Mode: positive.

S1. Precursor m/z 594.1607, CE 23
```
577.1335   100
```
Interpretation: Tentative composition C30H28NO12+. RT 224 s.
Peak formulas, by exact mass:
m/z 577.1335 C30H25O12+ loss of NH3

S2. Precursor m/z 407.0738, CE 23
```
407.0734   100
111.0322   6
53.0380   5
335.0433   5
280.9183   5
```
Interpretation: Tentative composition C20H16NaO8+. This ion alone may not settle the call. RT 224 s.

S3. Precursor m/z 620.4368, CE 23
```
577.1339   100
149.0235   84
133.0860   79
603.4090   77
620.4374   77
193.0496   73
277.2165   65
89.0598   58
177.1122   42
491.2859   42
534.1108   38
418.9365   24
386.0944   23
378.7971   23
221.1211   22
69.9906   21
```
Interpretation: Ion C32H62NO10+, likely [M+NH4]+ of C32H58O10; structure open. RT 224 s.
Peak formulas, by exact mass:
m/z 89.0598 C4H9O2+
m/z 133.0860 C6H13O3+
m/z 149.0235 C8H5O3+
m/z 177.1122 C8H17O4+
m/z 193.0496 C10H9O4+
m/z 277.2165 C18H29O2+
m/z 491.2859 C24H43O10+
m/z 603.4090 C32H59O10+ loss of NH3
m/z 620.4374 precursor
Chance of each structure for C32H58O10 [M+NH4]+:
Igepal CA, CC(C)(C)CC(C)(C)c1ccc(OCCOCCOCCOCCOCCOCCOCCOCCOCCO)cc1, p=49%
CCCCCCCCc1ccc(OCCOCCOCCOCCOCCOCCOCCOCCOCCO)cc1, p=13%
something else, p=38%

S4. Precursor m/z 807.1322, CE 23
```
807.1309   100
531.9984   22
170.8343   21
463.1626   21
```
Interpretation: Tentative composition C40H32KO16+. This ion alone may not settle the call. RT 225 s.

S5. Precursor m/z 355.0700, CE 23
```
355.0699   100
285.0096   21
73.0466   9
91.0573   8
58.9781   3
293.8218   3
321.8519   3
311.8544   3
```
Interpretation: Reads as siloxane background ion. RT 225 s.

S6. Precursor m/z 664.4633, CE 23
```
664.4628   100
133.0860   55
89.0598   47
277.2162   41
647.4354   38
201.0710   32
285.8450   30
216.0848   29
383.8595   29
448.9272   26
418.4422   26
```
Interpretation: Tentatively Oxtoxynol-10, CC(C)(C)CC(C)(C)c1ccc(OCCOCCOCCOCCOCCOCCOCCOCCOCCOCCO)cc1 (C34H62O11, [M+NH4]+). Class: Benzene and substituted derivatives. This scan alone may not settle the call. RT 226 s.
Peak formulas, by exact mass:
m/z 89.0598 C4H9O2+
m/z 133.0860 C6H13O3+
m/z 277.2162 C18H29O2+
m/z 647.4354 C34H63O11+ loss of NH3
m/z 664.4628 precursor
Chance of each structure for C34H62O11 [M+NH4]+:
Oxtoxynol-10, CC(C)(C)CC(C)(C)c1ccc(OCCOCCOCCOCCOCCOCCOCCOCCOCCOCCO)cc1, p=56%
CCCCCCCCc1ccc(OCCOCCOCCOCCOCCOCCOCCOCCOCCOCCO)cc1, p=6%
CCCCCC(C)(C)c1ccc(OCCOCCOCCOCCOCCOCCOCCOCCOCCOCCO)cc1, p=4%
CC(C)(C)c1ccc(OCCOCCOCCOCCOCCOCCOCCOCCOCCOCCO)c(C(C)(C)C)c1, p=3%
something else, p=31%

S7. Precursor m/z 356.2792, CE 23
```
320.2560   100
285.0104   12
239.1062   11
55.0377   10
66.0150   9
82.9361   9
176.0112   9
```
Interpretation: Tentative composition C20H38NO4+. This scan alone may not settle the call. The spectrum may be mixed. RT 226 s.

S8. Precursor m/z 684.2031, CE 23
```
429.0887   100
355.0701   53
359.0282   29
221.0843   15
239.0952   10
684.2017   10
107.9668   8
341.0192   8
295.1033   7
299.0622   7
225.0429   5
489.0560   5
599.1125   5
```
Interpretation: Reads as siloxane background ion. RT 226 s.

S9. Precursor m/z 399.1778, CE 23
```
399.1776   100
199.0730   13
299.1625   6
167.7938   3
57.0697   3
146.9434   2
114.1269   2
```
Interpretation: Tentative composition C21H28NaO6+. The spectrum may be mixed. RT 226 s.
Peak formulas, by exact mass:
m/z 57.0697 C4H9+
m/z 199.0730 C11H12NaO2+
m/z 299.1625 C17H24NaO3+
m/z 399.1776 precursor

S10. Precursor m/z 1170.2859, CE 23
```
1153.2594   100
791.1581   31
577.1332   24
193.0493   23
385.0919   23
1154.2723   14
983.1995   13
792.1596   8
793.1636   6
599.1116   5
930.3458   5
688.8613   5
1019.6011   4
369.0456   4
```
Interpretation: Tentatively O=C1OCCOC(=O)c2ccc(cc2)C(=O)OCCOC(=O)c2ccc(cc2)C(=O)OCCOC(=O)c2ccc(cc2)C(=O)OCCOC(=O)c2ccc(cc2)C(=O)OCCOC(=O)c2ccc(cc2)C(=O)OCCOC(=O)c2ccc1cc2 (C60H48O24, [M+NH4]+). RT 227 s.
Peak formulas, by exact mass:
m/z 193.0493 C10H9O4+
m/z 369.0456 C15H13O11+
m/z 385.0919 C20H17O8+
m/z 791.1581 C42H31O16+
m/z 1153.2594 C60H49O24+ loss of NH3
Chance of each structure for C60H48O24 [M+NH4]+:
O=C1OCCOC(=O)c2ccc(cc2)C(=O)OCCOC(=O)c2ccc(cc2)C(=O)OCCOC(=O)c2ccc(cc2)C(=O)OCCOC(=O)c2ccc(cc2)C(=O)OCCOC(=O)c2ccc(cc2)C(=O)OCCOC(=O)c2ccc1cc2, p=64%
something else, p=36%

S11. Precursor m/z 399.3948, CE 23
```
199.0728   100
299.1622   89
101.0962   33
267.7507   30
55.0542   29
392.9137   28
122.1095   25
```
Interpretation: Unassigned. The spectrum may be mixed. RT 227 s.

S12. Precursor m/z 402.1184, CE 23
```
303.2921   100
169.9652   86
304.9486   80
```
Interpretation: Tentative composition C20H20NO8+. This ion alone may not settle the call. Much of the strong signal is not assigned to this ion. RT 228 s.

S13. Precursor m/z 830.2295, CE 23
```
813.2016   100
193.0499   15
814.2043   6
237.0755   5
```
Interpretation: Tentatively O=C1OCCOCCOC(=O)c2ccc(cc2)C(=O)OCCOC(=O)c2ccc(cc2)C(=O)OCCOC(=O)c2ccc(cc2)C(=O)OCCOC(=O)c2ccc1cc2 (C42H36O17, [M+NH4]+). RT 228 s.
Peak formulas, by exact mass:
m/z 193.0499 C10H9O4+
m/z 237.0755 C12H13O5+
m/z 813.2016 C42H37O17+ loss of NH3
Chance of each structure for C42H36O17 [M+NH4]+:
O=C1OCCOCCOC(=O)c2ccc(cc2)C(=O)OCCOC(=O)c2ccc(cc2)C(=O)OCCOC(=O)c2ccc(cc2)C(=O)OCCOC(=O)c2ccc1cc2, p=54%
something else, p=46%

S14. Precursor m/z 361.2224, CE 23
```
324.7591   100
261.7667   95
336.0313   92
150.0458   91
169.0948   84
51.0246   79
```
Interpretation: Tentative composition C18H33O7+. This scan alone may not settle the call. Much of the strong signal is not assigned to this ion. RT 228 s.

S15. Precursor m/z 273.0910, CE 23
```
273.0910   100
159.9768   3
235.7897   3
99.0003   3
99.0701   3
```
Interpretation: Tentative composition C19H13O2+. This scan alone may not settle the call. RT 228 s.

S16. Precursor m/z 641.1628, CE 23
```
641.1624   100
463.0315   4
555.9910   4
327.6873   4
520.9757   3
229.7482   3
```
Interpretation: Tentative composition C33H30NaO12+. This ion alone may not settle the call. RT 229 s.

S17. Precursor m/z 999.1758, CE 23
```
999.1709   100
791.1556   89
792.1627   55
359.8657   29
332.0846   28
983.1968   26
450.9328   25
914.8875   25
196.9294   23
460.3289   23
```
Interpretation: Tentatively O=C1OCCOC(=O)c2ccc(cc2)C(=O)OCCOC(=O)c2ccc(cc2)C(=O)OCCOC(=O)c2ccc(cc2)C(=O)OCCOC(=O)c2ccc(cc2)C(=O)OCCOC(=O)c2ccc1cc2 (C50H40O20, [M+K]+). This ion alone may not settle the call. RT 229 s.
Peak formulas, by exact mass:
m/z 791.1556 C49H27O11+
m/z 792.1627 C49H28O11+•
m/z 999.1709 precursor

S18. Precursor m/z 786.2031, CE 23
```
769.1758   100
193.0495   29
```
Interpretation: Likely O=C1OCCOC(=O)c2ccc(cc2)C(=O)OCCOC(=O)c2ccc(cc2)C(=O)OCCOC(=O)c2ccc(cc2)C(=O)OCCOC(=O)c2ccc1cc2 (C40H32O16, [M+NH4]+). RT 230 s.
Peak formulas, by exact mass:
m/z 193.0495 C10H9O4+
m/z 769.1758 C40H33O16+ loss of NH3
Chance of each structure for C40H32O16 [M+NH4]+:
O=C1OCCOC(=O)c2ccc(cc2)C(=O)OCCOC(=O)c2ccc(cc2)C(=O)OCCOC(=O)c2ccc(cc2)C(=O)OCCOC(=O)c2ccc1cc2, p=72%
something else, p=28%

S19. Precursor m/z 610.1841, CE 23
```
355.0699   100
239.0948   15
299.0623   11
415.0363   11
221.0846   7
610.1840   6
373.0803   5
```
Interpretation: Reads as siloxane background ion. RT 230 s.

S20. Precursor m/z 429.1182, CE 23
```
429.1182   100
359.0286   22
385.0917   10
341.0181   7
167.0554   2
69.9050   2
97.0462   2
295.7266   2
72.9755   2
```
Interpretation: Reads as siloxane background ion. RT 230 s.

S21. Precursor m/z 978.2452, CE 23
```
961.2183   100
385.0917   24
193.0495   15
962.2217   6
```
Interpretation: Likely O=C1OCCOC(=O)c2ccc(cc2)C(=O)OCCOC(=O)c2ccc(cc2)C(=O)OCCOC(=O)c2ccc(cc2)C(=O)OCCOC(=O)c2ccc(cc2)C(=O)OCCOC(=O)c2ccc1cc2 (C50H40O20, [M+NH4]+). RT 231 s.
Peak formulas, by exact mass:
m/z 193.0495 C10H9O4+
m/z 385.0917 C20H17O8+
m/z 961.2183 C50H41O20+ loss of NH3
Chance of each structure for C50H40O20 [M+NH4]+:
O=C1OCCOC(=O)c2ccc(cc2)C(=O)OCCOC(=O)c2ccc(cc2)C(=O)OCCOC(=O)c2ccc(cc2)C(=O)OCCOC(=O)c2ccc(cc2)C(=O)OCCOC(=O)c2ccc1cc2, p=80%
something else, p=20%

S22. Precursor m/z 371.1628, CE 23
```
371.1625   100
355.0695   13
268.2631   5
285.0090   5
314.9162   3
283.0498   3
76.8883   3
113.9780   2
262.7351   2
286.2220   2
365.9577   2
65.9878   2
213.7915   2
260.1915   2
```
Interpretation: Reads as siloxane background ion. This scan alone may not settle the call. RT 231 s.

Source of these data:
Sample origin: Homo sapiens
Instrument: Thermo Orbitrap Exploris 240
Sample metadata: treatment: mock infection; material: cultured fibroblast cells; time: 24 hours post infection; strain: HFF-hTERT fibroblasts; chromatography: Reversed phase; Phenomenex Kinetex C18 (100 x 2.1mm,2.6um); infection status: Uninfected
Project: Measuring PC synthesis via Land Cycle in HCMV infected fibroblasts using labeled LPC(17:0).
